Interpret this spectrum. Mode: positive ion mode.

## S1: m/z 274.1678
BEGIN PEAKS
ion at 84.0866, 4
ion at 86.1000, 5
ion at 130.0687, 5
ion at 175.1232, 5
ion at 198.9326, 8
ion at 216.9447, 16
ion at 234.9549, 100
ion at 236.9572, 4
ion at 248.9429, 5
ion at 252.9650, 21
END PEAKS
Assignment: Likely inorganic or metal-containing ion. A better scan would help confirm this. (p = 0.74). Retention 67 s.

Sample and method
Organism: Mus musculus
Acquired on: impact
Run details: treatment: Trypanosoma cruzi infection (CL+Luc); extract: 50% methanol; material: feces; time: day 3 post-infection; health: Chagas disease (infected); latitude and longitude as deposited: 32.84 N, 117.26 W; method: LC-MS C18 positive ESI, maXis Impact; infection phase: post
MassIVE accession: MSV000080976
